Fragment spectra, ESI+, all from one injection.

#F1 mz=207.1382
s (40-100%): [84.9599; 85.0286 [C4H5O2+]; 123.1170 [C9H15+ loss of C4H4O2]; 149.0964 [C10H13O+ loss of C3H6O]; 207.1382 [C13H19O2+ (precursor)]]
m (10-40%): [95.0857 [C7H11+]; 99.0442 [C5H7O2+]; 105.0701 [C8H9+]; 107.0857 [C8H11+]; 119.0857 [C9H11+ loss of C4H8O2]; 123.0806; 143.9970; 147.1171 [C11H15+ loss of C2H4O2]; 189.1274 [C13H17O+ loss of H2O]]
C13H19O2+; most likely C13H18O2 as [M+H]+. No structure assigned. (p = 0.87). tR 1.9 min.

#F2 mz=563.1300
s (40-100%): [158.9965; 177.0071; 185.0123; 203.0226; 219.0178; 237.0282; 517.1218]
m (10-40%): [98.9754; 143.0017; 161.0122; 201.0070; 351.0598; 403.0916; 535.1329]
Tentative formulas, best first: C19H33O15P2+, score 0.10. tR 1.7 min.

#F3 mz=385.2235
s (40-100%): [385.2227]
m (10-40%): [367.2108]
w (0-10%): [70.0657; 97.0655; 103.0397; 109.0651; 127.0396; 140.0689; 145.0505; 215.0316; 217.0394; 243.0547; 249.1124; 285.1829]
By mass alone: 127.0396 C6H7O3+, 103.0397 C4H7O3+, 97.0655 C6H9O+, 70.0657 C4H8N+. tR 1.8 min.

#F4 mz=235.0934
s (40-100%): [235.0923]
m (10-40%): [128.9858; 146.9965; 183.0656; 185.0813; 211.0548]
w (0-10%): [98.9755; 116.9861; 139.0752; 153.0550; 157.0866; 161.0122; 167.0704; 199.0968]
By mass alone: 157.0866 C8H13O3+. tR 1.7 min.

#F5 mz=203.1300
s (40-100%): [83.0857 [C6H11+]; 203.1278 [C10H19O4+ (precursor)]]
m (10-40%): [55.0548 [C4H7+]; 57.0341 [C3H5O+]; 69.0703 [C5H9+]; 93.0699 [C7H9+]; 107.0856 [C8H11+ loss of C2H8O4]; 111.0806 [C7H11O+ loss of C3H8O3]; 112.1122; 123.0804; 129.1387; 151.0755 [C9H11O2+ loss of CH8O2]; 169.0860 [C9H13O3+ loss of CH6O]; 187.0966 [C9H15O4+ loss of CH4]]
C10H19O4+; most likely C10H18O4 as [M+H]+. No structure assigned. (p = 0.78). tR 1.8 min.

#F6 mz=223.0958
s (40-100%): [223.0952 [C10H16NaO4+ (precursor)]]
m (10-40%): [89.0599 [C4H9O2+]; 95.0492 [C6H7O+]; 99.0441 [C5H7O2+]; 109.0650 [C7H9O+]; 123.0805; 151.0755 [C9H11O2+ loss of CH5NaO2]; 163.1116; 165.0910 [C10H13O2+ loss of H3NaO2]; 205.0851 [C10H14NaO3+ loss of H2O]; 205.1215; 206.1180]
w (0-10%): [81.0700 [C6H9+]; 155.9746]
Best ion formula, uncertain: C10H16NaO4+. (p = 0.63). tR 1.9 min.

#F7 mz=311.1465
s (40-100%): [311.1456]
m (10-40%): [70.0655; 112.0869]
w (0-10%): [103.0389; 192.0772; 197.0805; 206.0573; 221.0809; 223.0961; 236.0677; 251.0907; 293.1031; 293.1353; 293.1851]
Neutral losses: H2O to 293.1353. By mass alone: 103.0389 C4H7O3+, 70.0655 C4H8N+. tR 1.7 min.

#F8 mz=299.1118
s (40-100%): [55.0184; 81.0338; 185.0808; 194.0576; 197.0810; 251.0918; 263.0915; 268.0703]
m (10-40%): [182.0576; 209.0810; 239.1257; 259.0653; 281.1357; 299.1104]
Neutral losses: CH5N to 268.0703, 2 H2O to 263.0915. By mass alone: 55.0184 C3H3O+. tR 1.7 min.

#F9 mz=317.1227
s (40-100%): [102.0915; 194.0575 [C10H10O4+•]; 197.0809 [C10H13O4+]; 263.0914 [C14H15O5+ loss of 3 H2O]]
m (10-40%): [81.0338 [C5H5O+]; 123.1170 [C9H15+]; 167.0705 [C9H11O3+]; 170.0576 [C8H10O4+•]; 182.0575 [C9H10O4+•]; 185.0810 [C9H13O4+]; 209.0810 [C11H13O4+]; 221.0813 [C12H13O4+ loss of C2H8O4]; 251.0917 [C13H15O5+ loss of CH6O3]; 281.1021 [C14H17O6+ loss of 2 H2O]]
C14H21O8+; most likely C14H20O8 as [M+H]+. No structure assigned. (p = 0.95). tR 1.7 min.

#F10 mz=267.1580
s (40-100%): [267.1570 [C15H23O4+ (precursor)]]
m (10-40%): [99.0443 [C5H7O2+]; 109.0650 [C7H9O+]; 123.0807; 167.1069 [C10H15O2+]; 189.1276 [C13H17O+ loss of C2H6O3]; 191.1071 [C12H15O2+ loss of C3H8O2]; 209.1176 [C12H17O3+ loss of C3H6O]; 243.0541; 249.1481 [C15H21O3+ loss of H2O]]
w (0-10%): [101.0599 [C5H9O2+]; 125.0600 [C7H9O2+]; 149.0965 [C10H13O+]; 231.1378 [C15H19O2+ loss of 2 H2O]]
C15H23O4+; most likely C15H22O4 as [M+H]+. No structure assigned. (p = 0.79). tR 1.9 min.

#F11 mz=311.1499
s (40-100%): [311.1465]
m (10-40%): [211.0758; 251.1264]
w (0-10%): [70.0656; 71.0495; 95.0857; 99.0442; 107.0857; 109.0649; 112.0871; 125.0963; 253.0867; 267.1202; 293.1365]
By mass alone: 107.0857 C8H11+, 95.0857 C7H11+, 71.0495 C4H7O+, 70.0656 C4H8N+. tR 1.9 min.

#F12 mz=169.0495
s (40-100%): [141.0547 [C7H9O3+ loss of CO]; 169.0497 [C8H9O4+ (precursor)]]
m (10-40%): [109.0285 [C6H5O2+ loss of C2H4O2]; 109.0649; 111.0441 [C6H7O2+ loss of C2H2O2]; 126.0312 [C6H6O3+•]]
w (0-10%): [81.0337 [C5H5O+ loss of C3H4O3]; 81.0701 [C6H9+ loss of C2O4]; 111.0077 [C5H3O3+ loss of C3H6O]; 123.0805; 151.0755; 154.0262]
C8H9O4+; most likely C8H8O4 as [M+H]+. No structure assigned. (p = 0.82). tR 1.7 min.
Candidates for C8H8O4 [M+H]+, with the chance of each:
  2,6-Dimethoxyquinone, COC1=CC(=O)C=C(OC)C1=O, p=0.30
  2,5-Dimethoxy-1,4-benzoquinone, COC1=CC(=O)C(OC)=CC1=O, p=0.17
  4,5-dimethoxycyclohexa-3,5-diene-1,2-dione, COC1=CC(=O)C(=O)C=C1OC, p=0.09
  3,5-dimethoxycyclohexa-3,5-diene-1,2-dione, COC1=CC(=O)C(=O)C(OC)=C1, p=0.05
  something else, p=0.39

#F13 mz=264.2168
s (40-100%): [183.1383 [C11H19O2+ loss of C2H11NO2]; 201.1487 [C11H21O3+ loss of C2H9NO]]
m (10-40%): [71.0495 [C4H7O+]; 73.0651 [C4H9O+]; 93.0701 [C7H9+]; 95.0856 [C7H11+]; 97.0650 [C6H9O+]; 99.0442 [C5H7O2+]; 99.0804 [C6H11O+]; 120.0809; 145.0655; 173.0601; 205.0863; 246.2063 [C13H28NO3+ loss of H2O]]
C13H30NO4+; most likely C13H26O4 as [M+NH4]+. No structure assigned. (p = 0.75). tR 1.9 min.

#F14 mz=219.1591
s (40-100%): [71.0496 [C4H7O+]; 73.0653 [C4H9O+]; 95.0857 [C7H11+]; 97.0649 [C6H9O+]; 99.0443 [C5H7O2+]; 99.0806 [C6H11O+]; 183.1024; 183.1380 [C11H19O2+ loss of 2 H2O]]
m (10-40%): [81.0702 [C6H9+]; 93.0701 [C7H9+]; 123.0808; 165.0916; 172.9527; 184.1053]
C11H23O4+; most likely C11H22O4 as [M+H]+. No structure assigned. (p = 0.95). tR 1.9 min.

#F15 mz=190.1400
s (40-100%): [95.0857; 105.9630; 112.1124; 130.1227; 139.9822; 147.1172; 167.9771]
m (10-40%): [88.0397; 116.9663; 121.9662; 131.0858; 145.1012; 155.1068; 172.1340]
Unassigned. tR 1.7 min.

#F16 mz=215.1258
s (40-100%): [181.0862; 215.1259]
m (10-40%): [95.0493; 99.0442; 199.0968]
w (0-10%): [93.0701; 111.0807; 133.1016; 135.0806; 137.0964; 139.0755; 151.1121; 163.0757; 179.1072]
Best ion formula, uncertain: C9H20NaO4+. Another ion of the same compound would help confirm this. tR 1.9 min.

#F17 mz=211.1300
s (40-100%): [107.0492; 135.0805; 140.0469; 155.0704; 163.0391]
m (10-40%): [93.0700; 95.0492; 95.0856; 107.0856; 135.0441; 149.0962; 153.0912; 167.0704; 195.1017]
No annotation. tR 1.7 min.

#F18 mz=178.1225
s (40-100%): [119.0492 [C8H7O+ loss of C3H9N]; 178.1227 [C11H16NO+ (precursor)]]
m (10-40%): [58.0656 [C3H8N+]; 91.0543 [C7H7+ loss of C4H9NO]; 160.0758]
w (0-10%): [59.0734; 132.0808 [C9H10N+ loss of C2H6O]; 134.0964 [C9H12N+ loss of C2H4O]; 147.0441]
C11H16NO+; most likely C11H16NO as [M]+. No structure assigned. (p = 0.77). tR 1.6 min.
Candidates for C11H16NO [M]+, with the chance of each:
  (2-formylphenyl)methyl-trimethylazanium, C[N+](C)(C)Cc1ccccc1C=O, p=0.19
  (3-formylphenyl)methyl-trimethylazanium, C[N+](C)(C)Cc1cccc(C=O)c1, p=0.05
  trimethyl(phenacyl)azanium, C[N+](C)(C)CC(=O)c1ccccc1, p=0.03
  something else, p=0.73

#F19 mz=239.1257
s (40-100%): [239.1254 [C11H20NaO4+ (precursor)]]
m (10-40%): [199.0279; 217.0386; 221.1141 [C11H18NaO3+ loss of H2O]; 235.0490]
w (0-10%): [89.0598 [C4H9O2+]; 95.0494 [C6H7O+]; 95.0856 [C7H11+]; 99.0442 [C5H7O2+]; 107.0856 [C8H11+]; 109.0649 [C7H9O+]; 111.0806 [C7H11O+]; 176.0394; 179.1068 [C11H15O2+ loss of H5NaO2]]
Best ion formula, uncertain: C11H20NaO4+. Another ion of the same compound would help confirm this. (p = 0.66). tR 1.8 min.

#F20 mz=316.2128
s (40-100%): [102.0914 [C5H12NO+]]
m (10-40%): [123.1169 [C9H15+]; 316.2135 [C16H30NO5+ (precursor)]]
w (0-10%): [62.0605 [C2H8NO+]; 81.0701 [C6H9+]; 115.0392 [C5H7O3+]; 170.0573; 185.0811 [C9H13O4+]; 194.0578; 197.0805; 263.0909]
C16H30NO5+; most likely C16H29NO5 as [M+H]+. No structure assigned. (p = 0.87). tR 1.7 min.
Candidates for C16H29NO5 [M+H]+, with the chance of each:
  COC(=O)CCC(=O)OCCN1C(C)(C)CC(O)CC1(C)C, p=0.11
  CC1(C)CC(OC(=O)CCCC(=O)O)CC(C)(C)N1CCO (in silico), p=0.03
  COC(=O)CCC(=O)OC1CC(C)(C)N(CCO)C(C)(C)C1 (in silico), p=0.03
  something else, p=0.83

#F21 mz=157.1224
s (40-100%): [56.9653; 69.0703 [C5H9+ loss of C4H8O2]; 97.0649 [C6H9O+ loss of C3H8O]; 111.0805 [C7H11O+ loss of C2H6O]; 125.0026]
m (10-40%): [71.0495 [C4H7O+ loss of C5H10O]; 93.0700 [C7H9+ loss of C2H8O2]; 95.0856 [C7H11+ loss of C2H6O2]; 97.0077; 99.0805 [C6H11O+ loss of C3H6O]; 106.9920; 121.1012; 139.0755; 149.0599]
C9H17O2+; most likely C9H16O2 as [M+H]+. No structure assigned. (p = 0.92). tR 1.8 min.

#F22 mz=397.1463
s (40-100%): [397.1459 [C17H26NaO9+ (precursor)]]
m (10-40%): [167.0704 [C9H11O3+]; 234.0863 [C11H15NaO4+•]; 235.0941 [C11H16NaO4+]]
w (0-10%): [70.0655; 85.0283 [C4H5O2+]; 112.0868; 153.0543 [C8H9O3+]; 185.0425 [C6H10NaO5+]; 185.0807 [C9H13O4+]; 219.0623 [C10H12NaO4+]; 337.1759; 345.1310]
[M+Na]+ of C17H26O9; a weak lead is Dihydrosyringin, COc1cc(CCCO)cc(OC)c1OC1OC(CO)C(O)C(O)C1O or something close to it. (p = 0.51). tR 1.7 min.
Candidates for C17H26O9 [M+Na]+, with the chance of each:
  Dihydrosyringin, COc1cc(CCCO)cc(OC)c1OC1OC(CO)C(O)C(O)C1O, p=0.41
  something else, p=0.59

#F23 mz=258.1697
s (40-100%): [99.0440 [C5H7O2+]; 139.0752 [C8H11O2+]; 167.0705; 185.0811 [C9H13O4+ loss of C4H11N]; 217.0384; 223.0964; 235.0497; 241.1062]
m (10-40%): [95.0491 [C6H7O+]; 102.0914; 111.0803 [C7H11O+]; 140.0686; 170.0573 [C8H10O4+•]; 195.1014 [C11H15O3+ loss of C2H9NO]]
Best ion formula, uncertain: C13H24NO4+. (p = 0.77). tR 1.7 min.

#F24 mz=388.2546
s (40-100%): [89.0599 [C4H9O2+]; 133.0861]
m (10-40%): [177.1125 [C8H17O4+]; 371.2284 [C16H35O9+ loss of NH3]]
w (0-10%): [95.0857 [C7H11+]; 123.0805; 149.0963 [C10H13O+]; 207.1383 [C13H19O2+]]
Likely Octaethylene glycol, OCCOCCOCCOCCOCCOCCOCCOCCO (C16H34O9, [M+NH4]+). (p = 0.73). tR 1.9 min.
Candidates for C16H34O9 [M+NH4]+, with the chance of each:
  Octaethylene glycol, OCCOCCOCCOCCOCCOCCOCCOCCO, p=0.73
  something else, p=0.27

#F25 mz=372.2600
s (40-100%): [89.0598 [C4H9O2+]; 133.0861; 327.2011 [C14H31O8+ loss of C2H7N]]
m (10-40%): [177.1124 [C8H17O4+]]
w (0-10%): [70.0655; 112.0871; 185.0810 [C9H13O4+]; 203.0597; 235.0924; 328.2038; 372.2559 [C16H38NO8+ (precursor)]]
C16H38NO8+; most likely C16H34O8 as [M+NH4]+. No structure assigned. Likely class: Organooxygen compounds. (p = 0.85). tR 1.8 min.
Candidates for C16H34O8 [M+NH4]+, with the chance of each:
  CCOCCOCCOCCOCCOCCOCCOCCO, p=0.30
  CCC(O)COCCOCCOCCOCCOCCOCCO, p=0.05
  something else, p=0.65

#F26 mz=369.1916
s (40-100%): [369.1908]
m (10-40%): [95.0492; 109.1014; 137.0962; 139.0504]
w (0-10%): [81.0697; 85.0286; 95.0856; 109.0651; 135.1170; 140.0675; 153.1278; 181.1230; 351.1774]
Tentative formulas, best first: C20H25N4O3+, score 0.53. Top candidate: [M+H]+ of C20H24N4O3. Under C20H25N4O3+: assigned ions: 181.1230 C11H17O2+, 153.1278 C10H17O+, 139.0504 C6H7N2O2+, 137.0962 C9H13O+, 135.1170 C10H15+, 109.1014 C8H13+, 109.0651 C7H9O+, 95.0856 C7H11+, 95.0492 C6H7O+, 85.0286 C4H5O2+, 81.0697 C6H9+. tR 1.9 min.

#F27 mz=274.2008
s (40-100%): [95.0492 [C6H7O+]; 99.0442 [C5H7O2+]; 153.0912; 211.1329 [C12H19O3+ loss of C2H9NO]]
m (10-40%): [109.0649 [C7H9O+]; 111.0808 [C7H11O+]; 135.0804 [C9H11O+]; 151.1117; 169.1226 [C10H17O2+]; 193.1223 [C12H17O2+ loss of C2H11NO2]; 221.1174; 232.9283; 250.9388; 274.2010 [C14H28NO4+ (precursor)]]
C14H28NO4+; most likely C14H24O4 as [M+NH4]+. No structure assigned. (p = 0.72). tR 1.8 min.

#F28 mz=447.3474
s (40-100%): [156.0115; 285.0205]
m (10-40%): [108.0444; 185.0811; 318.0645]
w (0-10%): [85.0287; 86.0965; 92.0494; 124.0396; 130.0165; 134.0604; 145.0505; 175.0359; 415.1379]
Best ion formula, uncertain: C28H47O4+. A better scan would help confirm this. Some main peaks are unassigned, so the spectrum may be mixed. tR 1.8 min.

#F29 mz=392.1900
s (40-100%): [149.0235 [C8H5O3+]; 167.0703 [C9H11O3+]; 213.1123 [C11H17O4+]]
m (10-40%): [71.0859 [C5H11+]; 137.0600 [C8H9O2+]; 150.0270; 163.0755 [C10H11O2+]; 185.0809 [C9H13O4+]; 195.1017 [C11H15O3+]]
w (0-10%): [57.0704 [C4H9+]; 107.0493 [C7H7O+]; 135.0807 [C9H11O+]; 167.0341 [C8H7O4+]; 214.1150]
[M+NH4]+ of C17H26O9; a weak lead is Dihydrosyringin, COc1cc(CCCO)cc(OC)c1OC1OC(CO)C(O)C(O)C1O or something close to it. Likely class: Organooxygen compounds. (p = 0.61). tR 1.7 min.
Candidates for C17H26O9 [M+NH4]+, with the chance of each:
  Dihydrosyringin, COc1cc(CCCO)cc(OC)c1OC1OC(CO)C(O)C(O)C1O, p=0.61
  something else, p=0.39

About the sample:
Organism: Homo sapiens
Instrument: Q Exactive
Study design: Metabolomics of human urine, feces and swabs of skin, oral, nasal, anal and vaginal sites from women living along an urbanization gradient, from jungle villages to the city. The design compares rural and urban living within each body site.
Clinical group: healthy
Material: nasal cavity
Method: C18 positive ESI, Q Exactive
Extract: ethanol-water (9:1)
Project: Amerindians UrbanizationGradient
